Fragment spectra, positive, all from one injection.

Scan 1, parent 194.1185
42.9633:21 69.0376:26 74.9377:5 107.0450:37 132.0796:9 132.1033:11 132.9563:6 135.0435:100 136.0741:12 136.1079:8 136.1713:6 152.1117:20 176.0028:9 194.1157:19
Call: The ion is C11H16NO2+. A better scan would help confirm this. RT = 2.0 min

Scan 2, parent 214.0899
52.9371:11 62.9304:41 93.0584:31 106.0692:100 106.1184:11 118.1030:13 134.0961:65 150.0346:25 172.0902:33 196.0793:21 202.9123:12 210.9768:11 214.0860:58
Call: Precursor loses H2O to 196.0793. Fragments with one fitting formula: 134.0961 C9H12N+. Formula: undetermined. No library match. RT = 2.0 min

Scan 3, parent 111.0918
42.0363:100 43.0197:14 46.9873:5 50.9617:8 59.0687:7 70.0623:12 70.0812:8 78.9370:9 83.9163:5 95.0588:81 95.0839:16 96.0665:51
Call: The ion is C6H11N2+. Some main peaks are unassigned, so the spectrum may be mixed. RT = 1.9 min

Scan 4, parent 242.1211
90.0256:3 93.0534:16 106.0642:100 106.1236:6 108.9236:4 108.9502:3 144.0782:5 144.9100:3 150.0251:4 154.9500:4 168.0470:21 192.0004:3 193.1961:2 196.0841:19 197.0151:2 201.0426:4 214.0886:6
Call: Tentative composition C12H20NO2S+. This spectrum alone may not be enough to confirm it. Estimated probability 0.76. RT = 2.1 min.
Peak assignments: m/z 214.0886 C10H16NO2S+ (C2H4 lost) | m/z 168.0470 C8H10NOS+ (C4H10O lost) | m/z 106.0642 C7H8N+

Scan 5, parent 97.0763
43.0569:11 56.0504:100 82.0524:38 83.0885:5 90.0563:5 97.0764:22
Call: Tentative composition C5H9N2+. A better scan would help confirm this. RT = 2.2 min

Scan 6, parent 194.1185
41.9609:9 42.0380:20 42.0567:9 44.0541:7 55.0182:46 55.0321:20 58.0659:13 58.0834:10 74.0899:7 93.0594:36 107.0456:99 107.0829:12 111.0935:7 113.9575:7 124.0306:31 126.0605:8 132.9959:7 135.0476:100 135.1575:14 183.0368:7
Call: The ion is C11H16NO2+. A better scan would help confirm this. Some main peaks are unassigned, so the spectrum may be mixed. RT = 1.8 min

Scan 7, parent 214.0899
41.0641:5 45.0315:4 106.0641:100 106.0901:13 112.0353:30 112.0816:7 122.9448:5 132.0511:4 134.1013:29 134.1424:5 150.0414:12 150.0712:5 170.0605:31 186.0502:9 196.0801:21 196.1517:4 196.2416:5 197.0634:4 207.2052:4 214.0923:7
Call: Tentative composition C10H16NO2S+. RT = 1.8 min

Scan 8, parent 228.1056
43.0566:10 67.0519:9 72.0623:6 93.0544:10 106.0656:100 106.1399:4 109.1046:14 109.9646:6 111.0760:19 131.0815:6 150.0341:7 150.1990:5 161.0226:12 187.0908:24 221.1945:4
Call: Likely formula C11H17NO2S ([M+H]+, ion C11H18NO2S+). A better scan would help confirm this. Estimated probability 0.70. RT = 2.0 min.
Peak assignments: m/z 106.0656 C7H8N+
Chance of each structure for C11H17NO2S [M+H]+: N-(2-propan-2-ylsulfonylethyl)aniline, CC(C)S(=O)(=O)CCNc1ccccc1 0.11 | other 0.89

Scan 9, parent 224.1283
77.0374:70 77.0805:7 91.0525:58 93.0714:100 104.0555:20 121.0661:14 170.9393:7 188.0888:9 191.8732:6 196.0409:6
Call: The ion is C12H18NO3+. A better scan would help confirm this. Some main peaks are unassigned, so the spectrum may be mixed. RT = 1.9 min

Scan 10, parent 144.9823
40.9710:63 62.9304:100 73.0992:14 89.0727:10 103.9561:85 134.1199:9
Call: Reads as inorganic or metal-containing ion. Estimated probability 0.65. RT = 1.9 min

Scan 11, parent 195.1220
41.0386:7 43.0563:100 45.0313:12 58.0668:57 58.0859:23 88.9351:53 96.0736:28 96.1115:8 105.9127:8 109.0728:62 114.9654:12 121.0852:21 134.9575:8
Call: Fragments with one fitting formula: 121.0852 C5H13O3+, 41.0386 C3H5+. Formula: undetermined. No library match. RT = 2.1 min

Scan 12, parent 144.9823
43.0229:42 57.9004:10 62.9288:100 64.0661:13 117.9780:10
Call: Reads as inorganic or metal-containing ion. Estimated probability 0.65. RT = 2.1 min

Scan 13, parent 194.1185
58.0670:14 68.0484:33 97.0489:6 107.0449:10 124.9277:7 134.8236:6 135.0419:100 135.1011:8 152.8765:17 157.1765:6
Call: Tentative composition C11H16NO2+. A better scan would help confirm this. Some main peaks are unassigned, so the spectrum may be mixed. RT = 2.2 min

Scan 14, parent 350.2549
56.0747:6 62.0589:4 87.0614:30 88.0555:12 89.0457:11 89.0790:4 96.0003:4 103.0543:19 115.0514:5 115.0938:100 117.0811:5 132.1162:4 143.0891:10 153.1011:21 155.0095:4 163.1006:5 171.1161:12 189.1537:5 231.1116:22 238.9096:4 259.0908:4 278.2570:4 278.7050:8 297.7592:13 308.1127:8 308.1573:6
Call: Fragments with one fitting formula: 171.1161 C13H15+, 103.0543 C8H7+. Formula: undetermined. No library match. RT = 2.1 min

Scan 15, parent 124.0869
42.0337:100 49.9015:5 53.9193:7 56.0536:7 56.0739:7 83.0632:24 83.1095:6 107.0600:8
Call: Likely formula C6H9N3 ([M+H]+, ion C6H10N3+). A better scan would help confirm this. Estimated probability 0.83. RT = 1.9 min.
Peak assignments: m/z 107.0600 C6H7N2+ (NH3 lost) | m/z 42.0337 C2H4N+ (C4H6N2 lost)
Chance of each structure for C6H9N3 [M+H]+: 2,4,6-trimethyl-1,3,5-triazine, Cc1nc(C)nc(C)n1 0.26 | other 0.74

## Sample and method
Sample origin: Mus musculus
Method: Q-TOF positive mode, MS/MS, CSH column
Study: Metabolomics Workbench ST000321 - GNPS - Effects of LGG on current drinkers gut metabolism
Keywords: Metabolomics Workbench, ST000321, Metabolomics
